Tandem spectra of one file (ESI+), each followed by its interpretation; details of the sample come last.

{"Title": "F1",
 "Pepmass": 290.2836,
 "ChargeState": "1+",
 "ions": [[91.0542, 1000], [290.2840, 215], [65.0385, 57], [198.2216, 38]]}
Likely benzyl-dimethyl-undecylazanium, CCCCCCCCCCC[N+](C)(C)Cc1ccccc1 or a close isomer (C20H36N, [M]+). Likely class: Benzene and substituted derivatives. Retention 9.2 min. Energy setting: 60.
Chance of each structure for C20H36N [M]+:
  0.75 benzyl-dimethyl-undecylazanium, CCCCCCCCCCC[N+](C)(C)Cc1ccccc1
  0.25 something else
Annotated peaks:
  290.2840: C20H36N+ precursor
  91.0542: C7H7+ (loss of C13H29N)
  65.0385: C5H5+

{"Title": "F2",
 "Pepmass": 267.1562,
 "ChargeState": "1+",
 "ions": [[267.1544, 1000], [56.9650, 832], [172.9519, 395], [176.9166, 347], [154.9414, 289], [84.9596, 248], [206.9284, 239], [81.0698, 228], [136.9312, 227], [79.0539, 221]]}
By mass alone: 81.0698 C6H9+. Retention 9.3 min. Energy setting: 60.

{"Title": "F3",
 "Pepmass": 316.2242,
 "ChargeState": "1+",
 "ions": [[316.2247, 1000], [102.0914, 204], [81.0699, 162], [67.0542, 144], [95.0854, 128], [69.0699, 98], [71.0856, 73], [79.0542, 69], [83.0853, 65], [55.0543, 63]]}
By mass alone: 102.0914 C5H12NO+, 95.0854 C7H11+, 83.0853 C6H11+, 81.0699 C6H9+, 79.0542 C6H7+, 71.0856 C5H11+, 69.0699 C5H9+, 67.0542 C5H7+, 55.0543 C4H7+. Tentative formulas, best first: C18H31NNaO2+ (83% of fragment height). Retention 9.3 min. Energy setting: 60.

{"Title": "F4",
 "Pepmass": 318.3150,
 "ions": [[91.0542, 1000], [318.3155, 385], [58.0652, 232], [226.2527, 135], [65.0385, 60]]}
Likely Benzalkonium, CCCCCCCCCCCCC[N+](C)(C)Cc1ccccc1 or a close isomer (C22H40N, [M]+). Retention 9.4 min. Energy setting: 60.
Chance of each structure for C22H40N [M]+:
  0.79 Benzalkonium, CCCCCCCCCCCCC[N+](C)(C)Cc1ccccc1
  0.21 something else
Annotated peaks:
  318.3155: C22H40N+ precursor
  226.2527: C15H32N+ (loss of C7H8)
  91.0542: C7H7+
  65.0385: C5H5+
  58.0652: C3H8N+

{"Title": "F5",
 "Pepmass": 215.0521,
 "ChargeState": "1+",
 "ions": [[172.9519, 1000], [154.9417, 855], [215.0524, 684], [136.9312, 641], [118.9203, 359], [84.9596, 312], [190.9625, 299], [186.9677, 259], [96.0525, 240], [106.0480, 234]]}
Unknown. Retention 9.4 min. Energy setting: 60.

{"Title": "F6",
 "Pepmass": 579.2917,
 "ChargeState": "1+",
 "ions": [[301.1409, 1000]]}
Best ion formula, uncertain: C32H44NaO8+. This scan alone may not settle the call. Retention 9.5 min. Energy setting: 60.
Annotated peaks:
  301.1409: C16H22NaO4+

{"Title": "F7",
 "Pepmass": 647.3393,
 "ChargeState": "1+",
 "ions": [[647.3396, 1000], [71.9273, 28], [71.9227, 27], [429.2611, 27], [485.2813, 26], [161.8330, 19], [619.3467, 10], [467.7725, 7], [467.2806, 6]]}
Ion C33H52NaO11+, likely [M+Na]+ of C33H52O11; structure open. Retention 9.7 min. Energy setting: 60.

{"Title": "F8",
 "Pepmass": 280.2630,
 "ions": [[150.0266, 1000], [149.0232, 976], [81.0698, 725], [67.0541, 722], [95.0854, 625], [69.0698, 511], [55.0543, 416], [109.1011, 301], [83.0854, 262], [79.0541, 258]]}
Best ion formula, uncertain: C18H34NO+. Retention 9.7 min. Energy setting: 60.
Annotated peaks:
  109.1011: C8H13+ (loss of C10H21NO)
  95.0854: C7H11+ (loss of C11H23NO)
  83.0854: C6H11+ (loss of C12H23NO)
  81.0698: C6H9+ (loss of C12H25NO)
  79.0541: C6H7+
  69.0698: C5H9+
  67.0541: C5H7+
  55.0543: C4H7+

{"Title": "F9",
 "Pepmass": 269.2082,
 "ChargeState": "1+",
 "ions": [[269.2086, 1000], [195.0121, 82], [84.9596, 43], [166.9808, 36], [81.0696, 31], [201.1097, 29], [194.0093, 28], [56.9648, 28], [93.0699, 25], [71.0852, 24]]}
By mass alone: 71.0852 C5H11+. Retention 9.8 min. Energy setting: 60.

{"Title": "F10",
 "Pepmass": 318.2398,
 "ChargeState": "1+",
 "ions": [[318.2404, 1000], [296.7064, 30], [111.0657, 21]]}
Ion formula C18H33NNaO2+; adduct and structure open. This ion alone may not settle the call. Retention 9.8 min. Energy setting: 60.

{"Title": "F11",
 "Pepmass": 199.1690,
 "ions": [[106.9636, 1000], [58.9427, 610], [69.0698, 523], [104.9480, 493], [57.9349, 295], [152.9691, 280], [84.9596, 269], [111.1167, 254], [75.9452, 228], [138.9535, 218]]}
Ion C12H23O2+, likely [M+H]+ of C12H22O2; structure open. Much of the strong signal is not assigned to this ion. Retention 9.8 min. Energy setting: 60.

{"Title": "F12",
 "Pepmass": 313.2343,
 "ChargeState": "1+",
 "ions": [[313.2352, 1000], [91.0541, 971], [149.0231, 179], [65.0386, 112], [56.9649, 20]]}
By mass alone: 91.0541 C7H7+, 65.0386 C5H5+. Tentative formulas, best first: C16H34NaO4+ (69% of fragment height). Retention 9.8 min. Energy setting: 60.

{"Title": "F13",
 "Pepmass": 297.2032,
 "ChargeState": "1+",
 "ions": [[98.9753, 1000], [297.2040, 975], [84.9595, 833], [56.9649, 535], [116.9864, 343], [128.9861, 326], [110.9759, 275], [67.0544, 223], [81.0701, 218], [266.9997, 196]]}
By mass alone: 81.0701 C6H9+, 67.0544 C5H7+. Retention 9.9 min. Energy setting: 60.

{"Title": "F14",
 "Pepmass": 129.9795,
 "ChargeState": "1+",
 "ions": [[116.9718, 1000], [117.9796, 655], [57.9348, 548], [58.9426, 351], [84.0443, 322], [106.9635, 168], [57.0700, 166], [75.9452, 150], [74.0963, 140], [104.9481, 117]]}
Reads as inorganic or metal-containing ion. Retention 9.9 min. Energy setting: 60.

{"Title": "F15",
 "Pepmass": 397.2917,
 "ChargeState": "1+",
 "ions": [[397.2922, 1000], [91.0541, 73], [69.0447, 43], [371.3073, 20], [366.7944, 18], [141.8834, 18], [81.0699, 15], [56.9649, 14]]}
By mass alone: 91.0541 C7H7+, 81.0699 C6H9+, 69.0447 C3H5N2+. Tentative formulas, best first: C19H37N6O3+ (53% of fragment height). Retention 10.0 min. Energy setting: 60.

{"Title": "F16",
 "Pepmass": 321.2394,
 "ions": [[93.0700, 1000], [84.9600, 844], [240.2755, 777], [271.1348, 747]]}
Ion formula C18H34NaO3+; adduct and structure open. This ion alone may not settle the call. Retention 10.0 min. Energy setting: 60.

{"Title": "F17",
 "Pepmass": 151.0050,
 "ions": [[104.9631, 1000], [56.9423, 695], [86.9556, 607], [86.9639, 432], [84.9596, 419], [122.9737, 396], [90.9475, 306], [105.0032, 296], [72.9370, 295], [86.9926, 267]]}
Reads as inorganic or metal-containing ion. The spectrum may be mixed. Retention 10.2 min. Energy setting: 60.

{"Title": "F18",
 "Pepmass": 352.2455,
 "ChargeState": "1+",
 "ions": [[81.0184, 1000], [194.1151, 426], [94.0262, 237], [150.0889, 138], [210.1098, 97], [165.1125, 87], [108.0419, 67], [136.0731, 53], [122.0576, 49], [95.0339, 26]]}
Ion C18H35NNaO4+, likely [M+Na]+ of C18H35NO4; structure open. Retention 10.2 min. Energy setting: 60.
Chance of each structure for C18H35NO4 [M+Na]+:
  0.19 CCCCCCCCC1OOC(CCCCCCCC(N)=O)O1 (in silico)
  0.81 something else
Annotated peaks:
  210.1098: C9H17NNaO3+ (loss of C9H18O)
  194.1151: C9H17NNaO2+ (loss of C9H18O2)
  165.1125: C7H17O4+ (loss of C11H18NNa)
  150.0889: C7H13NNaO+
  136.0731: C6H11NNaO+
  122.0576: C5H9NNaO+
  108.0419: C4H7NNaO+
  94.0262: C3H5NNaO+
  81.0184: CH5O4+

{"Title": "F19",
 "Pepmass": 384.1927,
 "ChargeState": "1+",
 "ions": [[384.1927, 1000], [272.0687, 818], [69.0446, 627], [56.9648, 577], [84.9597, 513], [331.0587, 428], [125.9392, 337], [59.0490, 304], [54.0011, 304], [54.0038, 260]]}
Tentatively Octocrylene, CCCCC(CC)COC(=O)C(C#N)=C(c1ccccc1)c1ccccc1 (C24H27NO2, [M+Na]+). Much of the strong signal is not assigned to this ion. Retention 10.3 min. Energy setting: 60.

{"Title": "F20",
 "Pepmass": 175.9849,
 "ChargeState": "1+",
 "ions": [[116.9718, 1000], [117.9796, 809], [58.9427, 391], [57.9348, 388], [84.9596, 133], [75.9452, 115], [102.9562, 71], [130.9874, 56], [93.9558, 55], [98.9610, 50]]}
Reads as inorganic or metal-containing ion. Retention 10.3 min. Energy setting: 60.

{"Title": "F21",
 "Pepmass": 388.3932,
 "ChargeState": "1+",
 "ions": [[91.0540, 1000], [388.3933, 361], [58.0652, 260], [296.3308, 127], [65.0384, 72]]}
Likely N-Benzyldimethylstearyl ammonium, CCCCCCCCCCCCCCCCCC[N+](C)(C)Cc1ccccc1 or a close isomer (C27H50N, [M]+). Likely class: Benzene and substituted derivatives. Retention 10.3 min. Energy setting: 60.
Chance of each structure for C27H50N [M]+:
  0.87 N-Benzyldimethylstearyl ammonium, CCCCCCCCCCCCCCCCCC[N+](C)(C)Cc1ccccc1
  0.13 something else
Annotated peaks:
  388.3933: C27H50N+ precursor
  296.3308: C20H42N+ (loss of C7H8)
  91.0540: C7H7+
  65.0384: C5H5+
  58.0652: C3H8N+

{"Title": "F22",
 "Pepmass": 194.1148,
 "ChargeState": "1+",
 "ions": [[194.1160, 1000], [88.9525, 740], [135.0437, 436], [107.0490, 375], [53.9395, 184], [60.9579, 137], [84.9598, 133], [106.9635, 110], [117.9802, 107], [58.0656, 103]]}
Ion formula C9H17NNaO2+; adduct and structure open. This ion alone may not settle the call. Much of the strong signal is not assigned to this ion. Retention 10.3 min. Energy setting: 60.

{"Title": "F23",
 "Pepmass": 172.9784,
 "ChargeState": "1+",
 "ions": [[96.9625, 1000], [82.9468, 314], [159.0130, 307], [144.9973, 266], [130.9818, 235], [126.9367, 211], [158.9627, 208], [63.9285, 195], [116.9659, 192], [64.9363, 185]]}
Reads as inorganic or metal-containing ion. Retention 10.6 min. Energy setting: 60.

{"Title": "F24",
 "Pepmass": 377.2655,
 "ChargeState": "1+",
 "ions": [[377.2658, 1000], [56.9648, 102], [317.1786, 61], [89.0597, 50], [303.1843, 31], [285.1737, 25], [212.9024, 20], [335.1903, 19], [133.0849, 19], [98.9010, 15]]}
By mass alone: 89.0597 C4H9O2+. Retention 10.6 min. Energy setting: 60.

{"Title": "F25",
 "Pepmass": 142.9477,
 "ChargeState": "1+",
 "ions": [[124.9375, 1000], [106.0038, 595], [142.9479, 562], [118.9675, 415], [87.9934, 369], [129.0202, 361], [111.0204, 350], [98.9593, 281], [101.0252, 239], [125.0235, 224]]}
Mass differences fit H2O to 124.9375. Retention 10.6 min. Energy setting: 60.

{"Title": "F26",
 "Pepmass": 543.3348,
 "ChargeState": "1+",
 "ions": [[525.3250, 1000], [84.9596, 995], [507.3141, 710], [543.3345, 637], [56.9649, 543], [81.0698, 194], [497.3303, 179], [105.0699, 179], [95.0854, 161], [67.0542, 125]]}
Mass differences fit H2O to 525.3250, 2 H2O to 507.3141, CH2O2 to 497.3303. By mass alone: 105.0699 C8H9+, 95.0854 C7H11+, 81.0698 C6H9+, 67.0542 C5H7+. Retention 10.7 min. Energy setting: 60.

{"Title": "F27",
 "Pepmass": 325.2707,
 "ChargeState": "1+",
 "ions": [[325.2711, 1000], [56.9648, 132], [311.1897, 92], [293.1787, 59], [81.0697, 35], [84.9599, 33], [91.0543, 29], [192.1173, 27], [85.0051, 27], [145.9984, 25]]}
By mass alone: 91.0543 C7H7+, 81.0697 C6H9+. Retention 10.7 min. Energy setting: 60.

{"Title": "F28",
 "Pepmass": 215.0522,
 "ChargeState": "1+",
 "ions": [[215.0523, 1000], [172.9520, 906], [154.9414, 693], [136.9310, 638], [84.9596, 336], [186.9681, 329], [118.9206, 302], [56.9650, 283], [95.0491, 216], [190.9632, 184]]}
Not annotated. Retention 10.9 min. Energy setting: 60.

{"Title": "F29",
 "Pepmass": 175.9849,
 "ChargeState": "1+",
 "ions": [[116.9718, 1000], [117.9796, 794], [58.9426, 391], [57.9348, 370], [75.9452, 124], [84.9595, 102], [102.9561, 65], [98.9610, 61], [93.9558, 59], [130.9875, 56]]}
Reads as inorganic or metal-containing ion. Retention 10.9 min. Energy setting: 60.

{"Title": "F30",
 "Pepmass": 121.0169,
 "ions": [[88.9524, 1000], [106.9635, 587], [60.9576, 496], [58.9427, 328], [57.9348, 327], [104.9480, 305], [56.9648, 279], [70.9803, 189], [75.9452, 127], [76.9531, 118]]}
Reads as inorganic or metal-containing ion. The spectrum may be mixed. Retention 10.9 min. Energy setting: 60.

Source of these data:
MS platform: Thermo Q Exactive Orbitrap
Run type: pooled QC
Method: positive mode
This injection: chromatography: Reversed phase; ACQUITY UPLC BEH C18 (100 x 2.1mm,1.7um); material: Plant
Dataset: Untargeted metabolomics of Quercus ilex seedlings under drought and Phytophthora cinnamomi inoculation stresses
